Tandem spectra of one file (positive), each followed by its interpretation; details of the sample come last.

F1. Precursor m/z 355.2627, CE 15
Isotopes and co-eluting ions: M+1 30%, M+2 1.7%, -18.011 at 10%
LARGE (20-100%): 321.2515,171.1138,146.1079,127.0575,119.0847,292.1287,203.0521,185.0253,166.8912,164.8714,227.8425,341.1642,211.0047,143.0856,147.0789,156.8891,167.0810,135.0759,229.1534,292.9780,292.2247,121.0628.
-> The ion is C24H35O2+. This scan alone may not settle the call. Much of the strong signal is not assigned to this ion. RT 7.4 min.

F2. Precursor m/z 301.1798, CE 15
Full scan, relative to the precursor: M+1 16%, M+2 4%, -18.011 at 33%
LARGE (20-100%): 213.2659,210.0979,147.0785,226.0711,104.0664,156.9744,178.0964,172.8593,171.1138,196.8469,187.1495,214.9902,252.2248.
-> Ion formula probably C19H25O3+. This scan alone may not settle the call. Much of the strong signal is not assigned to this ion. RT 7.4 min.

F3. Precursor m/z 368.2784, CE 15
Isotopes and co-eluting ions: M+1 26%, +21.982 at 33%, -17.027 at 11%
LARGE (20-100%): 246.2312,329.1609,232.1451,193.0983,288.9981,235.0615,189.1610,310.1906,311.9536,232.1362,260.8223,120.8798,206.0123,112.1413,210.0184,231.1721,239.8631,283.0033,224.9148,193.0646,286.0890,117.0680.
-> Ion formula probably C21H38NO4+. This scan alone may not settle the call. Much of the strong signal is not assigned to this ion. RT 7.5 min.

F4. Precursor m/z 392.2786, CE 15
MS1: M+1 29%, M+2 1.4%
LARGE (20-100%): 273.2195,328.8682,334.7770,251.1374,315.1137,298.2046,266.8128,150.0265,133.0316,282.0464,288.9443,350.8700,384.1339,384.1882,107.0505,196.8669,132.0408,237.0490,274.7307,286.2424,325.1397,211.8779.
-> Ion formula probably C23H38NO4+. This scan alone may not settle the call. Much of the strong signal is not assigned to this ion. RT 7.5 min.

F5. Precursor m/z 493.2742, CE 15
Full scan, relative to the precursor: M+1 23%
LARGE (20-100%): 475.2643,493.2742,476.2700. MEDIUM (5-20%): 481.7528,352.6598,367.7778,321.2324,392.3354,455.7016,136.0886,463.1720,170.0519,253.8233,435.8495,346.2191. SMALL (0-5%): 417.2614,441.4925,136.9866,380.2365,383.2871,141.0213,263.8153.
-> Mass differences fit H2O to 475.2643. Candidate ion formulas, none certain: C26H41N2O5S+ (55% of fragment height). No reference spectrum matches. RT 7.6 min.

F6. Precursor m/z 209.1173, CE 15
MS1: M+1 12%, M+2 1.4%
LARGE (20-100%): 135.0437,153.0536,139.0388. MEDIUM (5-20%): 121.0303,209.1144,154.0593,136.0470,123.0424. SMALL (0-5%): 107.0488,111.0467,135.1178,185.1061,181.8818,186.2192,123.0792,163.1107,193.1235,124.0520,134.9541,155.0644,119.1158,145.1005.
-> Peaks explained: 153.0536 C8H9O3+, 135.0437 C8H7O2+. C12H17O3+; most likely C12H16O3 as [M+H]+. No structure assigned. Confidence 0.83. RT 7.6 min.

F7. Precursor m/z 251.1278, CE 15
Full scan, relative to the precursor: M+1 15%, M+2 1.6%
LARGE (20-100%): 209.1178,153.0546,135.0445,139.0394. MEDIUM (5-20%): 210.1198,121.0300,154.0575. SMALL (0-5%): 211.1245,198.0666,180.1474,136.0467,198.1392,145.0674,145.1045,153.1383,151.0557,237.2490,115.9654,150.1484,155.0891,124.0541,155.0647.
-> Mass differences fit C2H2O to 209.1178. C14H19O4+; most likely C14H18O4 as [M+H]+. No structure assigned. Confidence 0.78. RT 7.6 min.

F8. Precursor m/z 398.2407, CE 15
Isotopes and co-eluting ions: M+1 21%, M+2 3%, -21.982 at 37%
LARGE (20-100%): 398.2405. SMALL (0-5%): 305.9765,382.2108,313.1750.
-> The ion is C21H33N3NaO3+. This ion alone may not settle the call. Confidence 0.92. RT 7.7 min.

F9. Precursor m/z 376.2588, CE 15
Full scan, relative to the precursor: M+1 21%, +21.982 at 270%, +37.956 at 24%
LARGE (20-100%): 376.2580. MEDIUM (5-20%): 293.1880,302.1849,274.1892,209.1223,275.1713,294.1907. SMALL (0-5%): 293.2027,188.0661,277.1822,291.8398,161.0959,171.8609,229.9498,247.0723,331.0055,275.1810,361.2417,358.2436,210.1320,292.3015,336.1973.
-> The ion is C21H34N3O3+. This scan alone may not settle the call. RT 7.7 min.

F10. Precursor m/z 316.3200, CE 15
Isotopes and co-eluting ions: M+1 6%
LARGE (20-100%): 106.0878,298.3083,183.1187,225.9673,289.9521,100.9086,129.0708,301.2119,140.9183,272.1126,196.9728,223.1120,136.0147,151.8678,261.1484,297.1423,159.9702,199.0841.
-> Mass differences fit H2O to 298.3083. Fragments with one fitting formula: 106.0878 C4H12NO2+. Formula: undetermined. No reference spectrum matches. RT 7.8 min.

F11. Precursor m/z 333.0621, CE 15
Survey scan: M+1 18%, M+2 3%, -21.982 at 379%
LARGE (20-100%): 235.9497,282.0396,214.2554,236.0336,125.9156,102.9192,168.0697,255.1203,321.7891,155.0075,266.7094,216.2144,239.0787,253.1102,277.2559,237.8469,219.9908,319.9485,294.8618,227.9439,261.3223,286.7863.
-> The ion is C12H14N4NaO4S+. This ion alone may not settle the call. Much of the strong signal is not assigned to this ion. RT 7.8 min.

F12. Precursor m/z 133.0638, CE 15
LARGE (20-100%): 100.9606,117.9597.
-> Ion formula probably C9H9O+. Possibly formed in the source. Much of the strong signal is not assigned to this ion. The spectrum may be mixed. RT 7.8 min.

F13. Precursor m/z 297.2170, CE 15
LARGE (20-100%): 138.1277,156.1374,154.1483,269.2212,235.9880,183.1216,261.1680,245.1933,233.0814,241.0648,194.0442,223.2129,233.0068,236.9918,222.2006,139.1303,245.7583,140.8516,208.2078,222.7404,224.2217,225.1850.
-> Mass differences fit CO to 269.2212. Fragments with one fitting formula: 138.1277 C9H16N+. Formula: undetermined. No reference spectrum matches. RT 7.9 min.

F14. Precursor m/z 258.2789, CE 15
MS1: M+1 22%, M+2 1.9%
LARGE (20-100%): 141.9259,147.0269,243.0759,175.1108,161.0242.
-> Ion formula probably C16H36NO+. This scan alone may not settle the call. Much of the strong signal is not assigned to this ion. RT 8.0 min.

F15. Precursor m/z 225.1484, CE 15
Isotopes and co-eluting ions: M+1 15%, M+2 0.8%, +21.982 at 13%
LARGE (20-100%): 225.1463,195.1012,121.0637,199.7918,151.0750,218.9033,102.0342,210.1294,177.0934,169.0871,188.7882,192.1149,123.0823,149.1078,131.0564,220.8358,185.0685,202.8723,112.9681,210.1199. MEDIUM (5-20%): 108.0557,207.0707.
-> Mass differences fit C4H8 to 169.0871. Main product ions: 195.1012 C11H15O3+, 169.0871 C9H13O3+, 151.0750 C9H11O2+, 121.0637 C8H9O+. Ion formula probably C13H21O3+. Much of the strong signal is not assigned to this ion. RT 8.0 min.

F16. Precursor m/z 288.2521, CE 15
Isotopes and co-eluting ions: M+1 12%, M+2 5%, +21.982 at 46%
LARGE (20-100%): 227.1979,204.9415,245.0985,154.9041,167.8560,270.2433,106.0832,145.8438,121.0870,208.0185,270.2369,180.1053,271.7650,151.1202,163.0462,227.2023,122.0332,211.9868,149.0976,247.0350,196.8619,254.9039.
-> Mass differences fit H2O to 270.2433. Ion formula probably C16H34NO3+. This scan alone may not settle the call. Much of the strong signal is not assigned to this ion. RT 8.0 min.

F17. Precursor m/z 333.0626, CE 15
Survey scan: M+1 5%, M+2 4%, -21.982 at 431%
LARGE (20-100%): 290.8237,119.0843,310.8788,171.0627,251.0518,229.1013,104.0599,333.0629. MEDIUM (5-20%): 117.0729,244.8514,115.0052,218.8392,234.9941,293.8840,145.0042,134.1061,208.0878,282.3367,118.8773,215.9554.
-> The ion is C12H14N4NaO4S+. This ion alone may not settle the call. RT 8.1 min.

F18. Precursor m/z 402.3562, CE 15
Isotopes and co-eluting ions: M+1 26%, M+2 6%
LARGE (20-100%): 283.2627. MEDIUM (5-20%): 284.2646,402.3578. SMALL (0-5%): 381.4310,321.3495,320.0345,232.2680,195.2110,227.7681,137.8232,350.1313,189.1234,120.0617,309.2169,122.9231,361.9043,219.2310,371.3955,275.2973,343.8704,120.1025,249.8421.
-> Ion formula probably C23H48NO4+. Confidence 0.57. RT 8.3 min.

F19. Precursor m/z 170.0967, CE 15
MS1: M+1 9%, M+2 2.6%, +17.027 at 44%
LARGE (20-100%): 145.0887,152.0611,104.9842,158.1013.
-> Ion formula probably C12H12N+. This scan alone may not settle the call. Confidence 0.88. RT 8.3 min.

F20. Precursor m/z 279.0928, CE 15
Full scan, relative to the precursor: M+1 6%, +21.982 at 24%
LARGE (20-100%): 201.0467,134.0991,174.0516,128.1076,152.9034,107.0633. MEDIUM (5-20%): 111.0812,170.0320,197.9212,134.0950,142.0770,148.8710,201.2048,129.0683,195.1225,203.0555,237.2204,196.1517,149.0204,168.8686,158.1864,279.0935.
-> Mass differences fit C6H6 to 201.0467. The ion is C18H16OP+. This scan alone may not settle the call. Much of the strong signal is not assigned to this ion. RT 8.3 min.

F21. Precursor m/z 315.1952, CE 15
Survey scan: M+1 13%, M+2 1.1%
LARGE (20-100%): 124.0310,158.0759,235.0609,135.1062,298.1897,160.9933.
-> Ion formula probably C20H27O3+. This scan alone may not settle the call. Much of the strong signal is not assigned to this ion. RT 8.4 min.

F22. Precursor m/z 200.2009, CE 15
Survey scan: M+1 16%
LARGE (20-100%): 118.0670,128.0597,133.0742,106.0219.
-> Ion formula probably C12H26NO+. This scan alone may not settle the call. Much of the strong signal is not assigned to this ion. RT 8.4 min.

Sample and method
Acquired on: Waters SYNAPT G2-S
